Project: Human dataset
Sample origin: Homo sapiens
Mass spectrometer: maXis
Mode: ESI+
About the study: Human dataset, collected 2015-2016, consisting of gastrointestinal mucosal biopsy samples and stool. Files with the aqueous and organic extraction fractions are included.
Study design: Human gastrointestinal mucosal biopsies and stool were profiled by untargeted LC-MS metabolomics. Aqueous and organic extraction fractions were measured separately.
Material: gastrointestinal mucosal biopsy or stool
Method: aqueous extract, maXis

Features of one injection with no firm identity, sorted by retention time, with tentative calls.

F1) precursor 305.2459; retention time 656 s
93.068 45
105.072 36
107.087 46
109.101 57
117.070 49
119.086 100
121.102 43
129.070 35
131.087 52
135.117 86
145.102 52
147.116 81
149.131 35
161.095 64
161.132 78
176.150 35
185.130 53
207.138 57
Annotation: The ion is C20H33O2+. A better scan would help confirm this.
Peaks: 109.101: C8H13+ (loss of C12H20O2); 117.070: C9H9+ (loss of C11H24O2); 119.086: C9H11+ (loss of C11H22O2); 121.102: C9H13+ (loss of C11H20O2); 129.070: C10H9+ (loss of C10H24O2); 135.117: C10H15+ (loss of C10H18O2); 145.102: C11H13+ (loss of C9H20O2); 147.116: C11H15+ (loss of C9H18O2); 149.131: C11H17+ (loss of C9H16O2); 161.095: C11H13O+ (loss of C9H20O); 161.132: C12H17+ (loss of C8H16O2); 207.138: C13H19O2+ (loss of C7H14)

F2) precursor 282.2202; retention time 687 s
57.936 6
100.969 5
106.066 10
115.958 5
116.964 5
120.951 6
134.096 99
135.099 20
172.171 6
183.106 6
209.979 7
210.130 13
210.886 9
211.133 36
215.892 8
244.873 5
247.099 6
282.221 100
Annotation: [M+H]+ of C20H27N; probably DBDPA, CC(C)(C)c1ccc(Nc2ccc(C(C)(C)C)cc2)cc1 or a near isomer.
Peaks: 106.066: C7H8N+ (loss of C13H20); 134.096: C9H12N+ (loss of C11H16); 282.221: C20H28N+ precursor
Ranked candidates for C20H27N [M+H]+: DBDPA, CC(C)(C)c1ccc(Nc2ccc(C(C)(C)C)cc2)cc1, p=0.45; N-phenyl-4-(2,4,4-trimethylpentan-2-yl)aniline, CC(C)(C)CC(C)(C)c1ccc(Nc2ccccc2)cc1, p=0.12; not listed, p=0.43

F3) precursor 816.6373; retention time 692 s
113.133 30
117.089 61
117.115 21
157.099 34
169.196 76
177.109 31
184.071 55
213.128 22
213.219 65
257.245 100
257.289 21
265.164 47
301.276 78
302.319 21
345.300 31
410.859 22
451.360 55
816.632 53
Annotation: Fragments with one fitting formula: 169.196 C12H25+, 113.133 C8H17+.

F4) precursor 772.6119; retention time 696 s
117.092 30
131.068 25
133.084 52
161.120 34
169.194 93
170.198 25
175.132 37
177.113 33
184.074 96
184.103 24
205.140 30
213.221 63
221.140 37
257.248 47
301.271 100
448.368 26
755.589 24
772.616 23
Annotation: Precursor loses NH3 to 755.589. Fragments with one fitting formula: 169.194 C12H25+, 117.092 C6H13O2+.

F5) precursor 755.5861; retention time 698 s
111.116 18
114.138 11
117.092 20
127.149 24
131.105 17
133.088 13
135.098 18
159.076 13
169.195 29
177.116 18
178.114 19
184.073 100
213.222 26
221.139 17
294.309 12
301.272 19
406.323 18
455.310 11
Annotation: Fragments with one fitting formula: 169.195 C12H25+, 127.149 C9H19+, 117.092 C6H13O2+, 111.116 C8H15+.

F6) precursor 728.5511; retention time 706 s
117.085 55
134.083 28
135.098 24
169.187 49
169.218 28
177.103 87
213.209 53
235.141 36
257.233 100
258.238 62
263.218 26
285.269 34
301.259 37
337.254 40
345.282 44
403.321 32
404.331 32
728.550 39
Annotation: Tentative composition C41H79NO7P+. A better scan would help confirm this.

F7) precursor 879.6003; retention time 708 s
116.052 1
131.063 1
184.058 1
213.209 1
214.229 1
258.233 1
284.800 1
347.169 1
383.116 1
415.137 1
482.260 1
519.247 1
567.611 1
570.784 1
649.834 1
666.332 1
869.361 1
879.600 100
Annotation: Tentative composition C48H89NaO10P+. Another ion of the same compound would help confirm this.

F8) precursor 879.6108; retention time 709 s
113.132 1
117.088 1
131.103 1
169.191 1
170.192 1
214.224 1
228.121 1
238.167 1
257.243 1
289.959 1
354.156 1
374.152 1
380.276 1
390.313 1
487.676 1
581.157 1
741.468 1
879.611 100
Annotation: Tentative composition C48H89NaO10P+. Another ion of the same compound would help confirm this.

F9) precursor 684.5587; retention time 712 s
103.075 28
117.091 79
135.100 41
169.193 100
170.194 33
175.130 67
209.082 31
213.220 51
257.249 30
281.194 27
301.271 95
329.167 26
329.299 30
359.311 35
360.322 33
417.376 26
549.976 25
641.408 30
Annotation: No annotation.

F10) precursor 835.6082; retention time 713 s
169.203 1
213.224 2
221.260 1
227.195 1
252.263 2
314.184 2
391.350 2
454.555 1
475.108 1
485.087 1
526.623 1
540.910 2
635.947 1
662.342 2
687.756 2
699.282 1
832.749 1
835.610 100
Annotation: Tentative composition C48H85NO8P+. The selected precursor is its M+1 isotope peak.

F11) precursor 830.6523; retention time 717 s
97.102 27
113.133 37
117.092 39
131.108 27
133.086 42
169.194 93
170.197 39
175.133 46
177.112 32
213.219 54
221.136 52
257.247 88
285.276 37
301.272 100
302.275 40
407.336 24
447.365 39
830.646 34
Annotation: Fragments with one fitting formula: 169.194 C12H25+, 117.092 C6H13O2+, 113.133 C8H17+, 97.102 C7H13+.

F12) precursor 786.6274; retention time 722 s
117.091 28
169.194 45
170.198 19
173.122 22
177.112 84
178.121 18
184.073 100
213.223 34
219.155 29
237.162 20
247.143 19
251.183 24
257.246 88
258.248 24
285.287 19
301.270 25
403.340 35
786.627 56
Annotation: Fragments with one fitting formula: 169.194 C12H25+.

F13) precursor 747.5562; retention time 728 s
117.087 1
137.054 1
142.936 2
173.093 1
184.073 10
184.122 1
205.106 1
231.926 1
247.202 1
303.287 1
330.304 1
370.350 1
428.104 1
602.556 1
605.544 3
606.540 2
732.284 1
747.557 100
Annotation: Tentative composition C40H80N2O8P+. A better scan would help confirm this.
Peaks: 137.054: C3H9N2O4+; 173.093: C7H13N2O3+; 184.073: C5H15NO4P+; 205.106: C9H17O5+; 247.202: C12H27N2O3+; 303.287: C18H39O3+; 606.540: C38H72NO4+ (loss of C2H8NO4P); 747.557: C40H80N2O8P+ precursor

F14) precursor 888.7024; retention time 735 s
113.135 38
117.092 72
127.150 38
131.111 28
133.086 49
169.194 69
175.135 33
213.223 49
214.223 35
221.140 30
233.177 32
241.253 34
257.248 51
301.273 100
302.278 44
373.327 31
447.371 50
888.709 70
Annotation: Fragments with one fitting formula: 169.194 C12H25+, 117.092 C6H13O2+.

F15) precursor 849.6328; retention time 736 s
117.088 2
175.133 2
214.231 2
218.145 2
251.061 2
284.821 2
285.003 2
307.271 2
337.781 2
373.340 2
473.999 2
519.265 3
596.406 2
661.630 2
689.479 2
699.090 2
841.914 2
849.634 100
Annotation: Tentative composition C45H90N2O10P+. Another ion of the same compound would help confirm this.

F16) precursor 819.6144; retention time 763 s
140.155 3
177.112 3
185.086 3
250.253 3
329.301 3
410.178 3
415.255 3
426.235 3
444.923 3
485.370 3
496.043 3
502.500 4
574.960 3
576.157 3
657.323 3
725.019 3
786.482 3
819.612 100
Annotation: Tentative composition C44H88N2O9P+. A better scan would help confirm this.

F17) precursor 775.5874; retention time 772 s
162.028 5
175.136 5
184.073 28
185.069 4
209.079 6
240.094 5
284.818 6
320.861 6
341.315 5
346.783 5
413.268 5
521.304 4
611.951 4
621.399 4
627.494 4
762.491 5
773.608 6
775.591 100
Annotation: Tentative composition C42H84N2O8P+. A better scan would help confirm this.

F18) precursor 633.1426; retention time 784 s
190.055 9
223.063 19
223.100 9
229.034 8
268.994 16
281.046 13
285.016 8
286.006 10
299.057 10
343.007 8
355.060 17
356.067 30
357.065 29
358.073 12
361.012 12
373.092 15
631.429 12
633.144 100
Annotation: Tentative composition C27H30NaO16+.
Peaks: 229.034: C9H9O7+; 299.057: C7H16NaO11+; 355.060: C13H16NaO10+; 361.012: C14H10NaO10+; 633.144: C27H30NaO16+ precursor

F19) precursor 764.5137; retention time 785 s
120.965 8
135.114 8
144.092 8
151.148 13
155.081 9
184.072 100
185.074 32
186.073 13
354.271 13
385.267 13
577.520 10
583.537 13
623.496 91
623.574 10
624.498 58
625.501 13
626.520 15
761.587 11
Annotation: Tentative composition C43H75NO8P+. A better scan would help confirm this.
Peaks: 151.148: C11H19+; 184.072: C5H15NO4P+

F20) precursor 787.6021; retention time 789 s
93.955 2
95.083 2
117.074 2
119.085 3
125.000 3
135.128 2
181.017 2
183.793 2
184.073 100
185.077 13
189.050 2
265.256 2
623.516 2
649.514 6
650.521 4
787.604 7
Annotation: Tentative composition C44H85NO8P+. The selected precursor is its M+1 isotope peak.

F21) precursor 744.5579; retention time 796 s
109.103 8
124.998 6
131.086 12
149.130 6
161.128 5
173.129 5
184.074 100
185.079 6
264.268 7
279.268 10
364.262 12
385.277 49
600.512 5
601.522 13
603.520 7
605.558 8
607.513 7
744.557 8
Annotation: Ion C41H79NO8P+, likely [M+H]+ of C41H78NO8P; structure open. A better scan would help confirm this.
Peaks: 124.998: C2H6O4P+; 131.086: C10H11+; 264.268: C18H34N+; 279.268: C19H35O+; 600.512: C35H71NO4P+ (loss of C6H8O4); 601.522: C39H69O4+ (loss of C2H10NO4P); 744.557: C41H79NO8P+ precursor

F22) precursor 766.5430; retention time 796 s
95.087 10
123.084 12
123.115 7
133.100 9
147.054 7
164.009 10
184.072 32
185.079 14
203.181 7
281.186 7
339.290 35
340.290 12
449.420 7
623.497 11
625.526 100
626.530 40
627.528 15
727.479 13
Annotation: Tentative composition C43H77NO8P+. A better scan would help confirm this.

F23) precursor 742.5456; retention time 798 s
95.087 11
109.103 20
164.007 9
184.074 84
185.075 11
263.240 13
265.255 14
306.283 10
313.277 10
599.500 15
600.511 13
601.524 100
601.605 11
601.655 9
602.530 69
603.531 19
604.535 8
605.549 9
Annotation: Precursor loses C2H8NO4P to 601.524.

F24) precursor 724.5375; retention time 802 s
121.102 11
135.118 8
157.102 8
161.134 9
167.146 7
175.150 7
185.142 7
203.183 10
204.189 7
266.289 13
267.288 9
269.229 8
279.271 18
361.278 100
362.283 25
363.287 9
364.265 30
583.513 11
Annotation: Fragments with one fitting formula: 157.102 C12H13+, 135.118 C10H15+.

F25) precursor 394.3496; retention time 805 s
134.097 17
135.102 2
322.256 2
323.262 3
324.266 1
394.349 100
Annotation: The ion is C28H44N+. A better scan would help confirm this.
